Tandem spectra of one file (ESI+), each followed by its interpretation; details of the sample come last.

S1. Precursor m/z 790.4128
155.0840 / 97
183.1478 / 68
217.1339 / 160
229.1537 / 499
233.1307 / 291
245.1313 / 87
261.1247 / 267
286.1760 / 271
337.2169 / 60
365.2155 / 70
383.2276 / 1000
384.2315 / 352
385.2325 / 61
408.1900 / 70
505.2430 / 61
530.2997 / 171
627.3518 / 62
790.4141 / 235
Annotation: [M+H]+ of C41H55N7O9; probably CCC(C)C(NC(=O)C1CCCN1C(=O)CNC(=O)C1CCCN1C(=O)C(Cc1ccccc1)NC(=O)C1CCCN1C(=O)C(N)Cc1ccc(O)cc1)C(=O)O or a near isomer. Confidence 0.72. Observed at 187 s.
Peaks: 790.4141 = C41H56N7O9+ precursor | 229.1537 = C11H21N2O3+ | 217.1339 = C13H17N2O+ | 155.0840 = C12H11+
Chance of each structure for C41H55N7O9 [M+H]+: CCC(C)C(NC(=O)C1CCCN1C(=O)CNC(=O)C1CCCN1C(=O)C(Cc1ccccc1)NC(=O)C1CCCN1C(=O)C(N)Cc1ccc(O)cc1)C(=O)O, p=0.72 | not listed, p=0.28

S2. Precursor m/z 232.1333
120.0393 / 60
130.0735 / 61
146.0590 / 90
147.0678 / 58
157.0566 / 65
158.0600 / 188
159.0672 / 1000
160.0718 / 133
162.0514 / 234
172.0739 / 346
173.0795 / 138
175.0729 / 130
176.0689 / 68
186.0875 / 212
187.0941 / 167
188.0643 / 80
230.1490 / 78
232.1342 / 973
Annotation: C14H18NO2+; most likely C14H17NO2 as [M+H]+. No structure assigned. This scan alone may not settle the call. Confidence 0.78. Observed at 208 s.
Peaks: 232.1342 = C14H18NO2+ precursor | 176.0689 = C10H10NO2+ (C4H8 lost) | 172.0739 = C11H10NO+ (C3H8O lost) | 158.0600 = C10H8NO+ (C4H10O lost) | 146.0590 = C9H8NO+ (C5H10O lost)
Chance of each structure for C14H17NO2 [M+H]+: 1-hydroxy-2-pentylquinolin-4-one, CCCCCc1cc(=O)c2ccccc2n1O, p=0.30 | not listed, p=0.70

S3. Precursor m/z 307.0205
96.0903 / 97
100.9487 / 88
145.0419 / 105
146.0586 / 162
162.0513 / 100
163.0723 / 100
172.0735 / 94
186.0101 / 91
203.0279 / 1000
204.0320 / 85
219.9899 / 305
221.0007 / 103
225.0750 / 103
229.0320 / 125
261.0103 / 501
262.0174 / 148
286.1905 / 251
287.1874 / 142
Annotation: Tentative composition C13H11N2O3S2+. Confidence 0.57. Observed at 220 s.
Peaks: 229.0320 = C13H9O2S+ (H2N2OS lost) | 221.0007 = C9H5N2O3S+ (C4H6S lost) | 219.9899 = C10H6NOS2+ (C3H5NO2 lost) | 203.0279 = C10H7N2OS+ | 146.0586 = C9H8NO+

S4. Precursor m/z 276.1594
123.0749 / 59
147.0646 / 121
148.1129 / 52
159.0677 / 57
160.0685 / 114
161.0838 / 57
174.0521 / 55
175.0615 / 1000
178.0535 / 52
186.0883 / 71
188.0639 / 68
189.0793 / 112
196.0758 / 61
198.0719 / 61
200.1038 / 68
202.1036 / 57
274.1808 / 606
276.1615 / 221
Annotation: Tentative composition C16H22NO3+. Confidence 0.67. Observed at 226 s.
Peaks: 276.1615 = C16H22NO3+ precursor | 196.0758 = C13H10NO+ (C3H12O2 lost) | 148.1129 = C10H14N+

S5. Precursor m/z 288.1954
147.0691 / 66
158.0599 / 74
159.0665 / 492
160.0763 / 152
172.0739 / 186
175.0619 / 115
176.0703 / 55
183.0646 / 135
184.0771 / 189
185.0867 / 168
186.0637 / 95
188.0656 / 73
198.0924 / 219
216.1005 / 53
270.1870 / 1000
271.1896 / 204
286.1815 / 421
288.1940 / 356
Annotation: Tentative composition C18H26NO2+. This scan alone may not settle the call. Confidence 0.69. Observed at 233 s.
Peaks: 288.1940 = C18H26NO2+ precursor | 270.1870 = C18H24NO+ (H2O lost) | 216.1005 = C13H14NO2+ (C5H12 lost) | 176.0703 = C10H10NO2+ | 172.0739 = C11H10NO+ | 160.0763 = C10H10NO+ | 158.0599 = C10H8NO+

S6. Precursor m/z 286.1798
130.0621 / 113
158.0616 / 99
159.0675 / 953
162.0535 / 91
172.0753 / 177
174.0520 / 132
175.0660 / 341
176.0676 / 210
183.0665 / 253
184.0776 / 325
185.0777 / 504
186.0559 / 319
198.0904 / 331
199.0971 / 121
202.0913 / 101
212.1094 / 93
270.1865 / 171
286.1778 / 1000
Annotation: [M+H]+ of C18H23NO2; a weak lead is CCCCCC=CCc1c(C)c(O)c2ccccc2[n+]1[O-] or something close to it. Likely class: Quinolines and derivatives. Confidence 0.56. Observed at 237 s.
Peaks: 286.1778 = C18H24NO2+ precursor | 212.1094 = C14H14NO+ (C4H10O lost) | 198.0904 = C13H12NO+ (C5H12O lost) | 186.0559 = C11H8NO2+ | 184.0776 = C12H10NO+ | 172.0753 = C11H10NO+ | 162.0535 = C9H8NO2+ | 158.0616 = C10H8NO+
Chance of each structure for C18H23NO2 [M+H]+: CCCCCC=CCc1c(C)c(O)c2ccccc2[n+]1[O-], p=0.45 | 1-hydroxy-2-(non-1-en-1-yl)quinolin-4-one, CCCCCCCC=Cc1cc(=O)c2ccccc2n1O, p=0.05 | 1-hydroxy-2-[(E)-non-2-enyl]quinolin-4-one, CCCCCCC=CCc1cc(=O)c2ccccc2n1O, p=0.04 | not listed, p=0.46

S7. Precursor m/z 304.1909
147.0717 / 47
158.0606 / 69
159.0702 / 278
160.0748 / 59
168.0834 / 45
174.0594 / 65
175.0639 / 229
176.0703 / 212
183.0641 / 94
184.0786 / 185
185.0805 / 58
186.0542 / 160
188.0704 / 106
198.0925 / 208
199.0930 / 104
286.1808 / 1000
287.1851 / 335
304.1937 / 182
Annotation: Tentative composition C18H26NO3+. Confidence 0.61. Observed at 243 s.
Peaks: 304.1937 = C18H26NO3+ precursor | 286.1808 = C18H24NO2+ (H2O lost) | 188.0704 = C11H10NO2+ | 176.0703 = C10H10NO2+ | 158.0606 = C10H8NO+

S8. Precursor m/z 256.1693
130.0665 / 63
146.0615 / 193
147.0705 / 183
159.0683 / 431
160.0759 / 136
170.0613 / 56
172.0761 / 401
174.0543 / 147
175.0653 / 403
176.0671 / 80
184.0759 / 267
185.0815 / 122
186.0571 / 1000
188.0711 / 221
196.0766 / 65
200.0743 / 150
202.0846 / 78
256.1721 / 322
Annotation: Tentative composition C17H22NO+. Much of the strong signal is not assigned to this ion. Observed at 258 s.

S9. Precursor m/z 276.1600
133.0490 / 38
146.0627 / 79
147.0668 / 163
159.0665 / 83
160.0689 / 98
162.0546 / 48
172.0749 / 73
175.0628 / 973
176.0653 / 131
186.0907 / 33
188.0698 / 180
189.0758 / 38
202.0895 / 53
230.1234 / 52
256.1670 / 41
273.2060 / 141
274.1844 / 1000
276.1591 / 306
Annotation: C16H22NO3+; most likely C16H21NO3 as [M+H]+. No structure assigned. Likely class: Quinolines and derivatives. Confidence 0.89. Observed at 260 s.
Peaks: 276.1591 = C16H22NO3+ precursor | 188.0698 = C11H10NO2+ (C5H12O lost) | 172.0749 = C11H10NO+ | 162.0546 = C9H8NO2+
Chance of each structure: 2-heptyl-1,3-dihydroxyquinolin-4-one, CCCCCCCc1c(O)c(=O)c2ccccc2n1O as [M+H]+, p=0.14 | 1-hydroxy-2-(7-hydroxyheptyl)quinolin-1-ium-4-ol, OCCCCCCCc1cc(O)c2ccccc2[n+]1O as [M+H]+, p=0.11 | 3-hydroxy-2-(7-hydroxyheptyl)-1H-quinolin-4-one, OCCCCCCCc1nc2ccccc2c(O)c1O as [M+H]+ (in silico), p=0.11 | not listed, p=0.64

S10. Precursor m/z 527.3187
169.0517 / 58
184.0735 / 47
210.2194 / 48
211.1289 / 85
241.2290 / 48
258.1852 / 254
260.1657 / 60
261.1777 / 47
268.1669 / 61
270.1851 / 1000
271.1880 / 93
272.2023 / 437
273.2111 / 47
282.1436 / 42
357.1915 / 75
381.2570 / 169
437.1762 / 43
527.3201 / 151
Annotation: [M+Na]+ of C26H48O9; a weak lead is Rha-C10-C10, CCCCCCCC(CC(=O)O)OC(=O)CC(CCCCCCC)OC1OC(C)C(O)C(O)C1O or something close to it. Confidence 0.56. Observed at 260 s.
Peaks: 527.3201 = C26H48NaO9+ precursor | 381.2570 = C20H38NaO5+ | 211.1289 = C10H20NaO3+
Chance of each structure for C26H48O9 [M+Na]+: Rha-C10-C10, CCCCCCCC(CC(=O)O)OC(=O)CC(CCCCCCC)OC1OC(C)C(O)C(O)C1O, p=0.56 | not listed, p=0.44

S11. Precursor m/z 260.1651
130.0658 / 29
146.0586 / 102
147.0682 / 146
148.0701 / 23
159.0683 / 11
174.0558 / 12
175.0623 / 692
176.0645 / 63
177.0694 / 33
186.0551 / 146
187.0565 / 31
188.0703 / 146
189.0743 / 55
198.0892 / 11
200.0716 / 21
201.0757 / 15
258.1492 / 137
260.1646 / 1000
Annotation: C16H22NO2+; most likely C16H21NO2 as [M+H]+. No structure assigned. Confidence 0.78. Observed at 266 s.
Peaks: 260.1646 = C16H22NO2+ precursor | 188.0703 = C11H10NO2+ (C5H12 lost) | 146.0586 = C9H8NO+ | 130.0658 = C9H8N+
Chance of each structure for C16H21NO2 [M+H]+: 2-heptyl-3-hydroxy-4(1H)-Quinolone, CCCCCCCc1nc2ccccc2c(O)c1O, p=0.39 | not listed, p=0.61

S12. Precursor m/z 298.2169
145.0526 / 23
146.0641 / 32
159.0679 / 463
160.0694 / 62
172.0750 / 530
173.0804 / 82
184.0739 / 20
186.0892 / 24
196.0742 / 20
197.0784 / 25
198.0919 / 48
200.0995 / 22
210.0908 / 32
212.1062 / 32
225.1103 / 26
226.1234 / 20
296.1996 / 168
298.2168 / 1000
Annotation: [M+H]+ of C20H27NO; a weak lead is CCCCCCCCC=CCc1cc(=O)c2ccccc2[nH]1 or something close to it. Likely class: Quinolines and derivatives. Confidence 0.50. Observed at 276 s.
Peaks: 298.2168 = C20H28NO+ precursor | 212.1062 = C14H14NO+ (C6H14 lost) | 198.0919 = C13H12NO+ | 186.0892 = C12H12NO+ | 172.0750 = C11H10NO+
Chance of each structure for C20H27NO [M+H]+: CCCCCCCCC=CCc1cc(=O)c2ccccc2[nH]1, p=0.50 | 2-[(E)-dec-1-enyl]-1-methylquinolin-4-one, CCCCCCCCC=Cc1cc(=O)c2ccccc2n1C, p=0.06 | 2-octyl-1-prop-1-enylquinolin-4-one, CC=Cn1c(CCCCCCCC)cc(=O)c2ccccc21, p=0.04 | not listed, p=0.40

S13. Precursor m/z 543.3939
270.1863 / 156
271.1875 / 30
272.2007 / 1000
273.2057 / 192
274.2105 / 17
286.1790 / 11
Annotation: Tentative composition C36H51N2O2+. Confidence 0.82. Observed at 278 s.
Peaks: 272.2007 = C18H26NO+ | 270.1863 = C18H24NO+

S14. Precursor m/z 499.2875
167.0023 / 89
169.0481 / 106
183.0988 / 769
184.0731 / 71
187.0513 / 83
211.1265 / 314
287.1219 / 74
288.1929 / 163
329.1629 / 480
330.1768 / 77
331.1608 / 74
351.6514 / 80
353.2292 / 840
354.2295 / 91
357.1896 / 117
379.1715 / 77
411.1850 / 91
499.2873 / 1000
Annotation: [M+Na]+ of C24H44O9; a weak lead is CCCCCCCC(CC(=O)O)OC(=O)CC(CCCCC)OC1OC(C)C(O)C(O)C1O or something close to it. Likely class: Fatty Acyls. Confidence 0.52. Observed at 287 s.
Peaks: 499.2873 = C24H44NaO9+ precursor | 353.2292 = C18H34NaO5+ | 329.1629 = C16H25O7+ | 183.0988 = C8H16NaO3+
Chance of each structure for C24H44O9 [M+Na]+: CCCCCCCC(CC(=O)O)OC(=O)CC(CCCCC)OC1OC(C)C(O)C(O)C1O, p=0.14 | CCCCCCCC(CC(=O)OC(CCCCC)CC(=O)O)OC1OC(C)C(O)C(O)C1O (in silico), p=0.05 | not listed, p=0.81

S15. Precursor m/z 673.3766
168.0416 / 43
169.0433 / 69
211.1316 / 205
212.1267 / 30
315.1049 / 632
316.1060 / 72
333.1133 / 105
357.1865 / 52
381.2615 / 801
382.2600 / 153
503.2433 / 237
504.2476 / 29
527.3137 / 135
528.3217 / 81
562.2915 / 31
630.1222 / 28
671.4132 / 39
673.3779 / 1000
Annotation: [M+Na]+ of C32H58O13; a weak lead is Rha-Rha-C10-C10, CCCCCCCC(CC(=O)O)OC(=O)CC(CCCCCCC)OC1OC(C)C(O)C(O)C1OC1OC(C)C(O)C(O)C1O or something close to it. Likely class: Fatty Acyls. Confidence 0.65. Observed at 295 s.
Peaks: 673.3779 = C32H58NaO13+ precursor | 527.3137 = C26H48NaO9+
Chance of each structure for C32H58O13 [M+Na]+: Rha-Rha-C10-C10, CCCCCCCC(CC(=O)O)OC(=O)CC(CCCCCCC)OC1OC(C)C(O)C(O)C1OC1OC(C)C(O)C(O)C1O, p=0.65 | CCCCCCCC(CC(=O)O)OC(=O)CC(CCCCCCC)OC1OC(C)C(O)C(OC2OC(C)C(O)C(O)C2O)C1O, p=0.06 | CCCCCCCC(CC(=O)O)OC(=O)CC(CCCCCCC)OC1(OC2OC(C)C(O)C(O)C2O)COC(C)C(O)C1O, p=0.05 | CCCCCC(C)C(CC(=O)O)OC(=O)CC(OC1OC(C)C(O)C(O)C1OC1OC(C)C(O)C(O)C1O)C(C)CCCCC, p=0.04 | not listed, p=0.20

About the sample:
Sample origin: Pseudomonas aeruginosa
Mass spectrometer: microTOF LC
Run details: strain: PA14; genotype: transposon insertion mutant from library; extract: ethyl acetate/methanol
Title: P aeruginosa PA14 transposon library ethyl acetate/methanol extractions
Tags: proteomics
Accession: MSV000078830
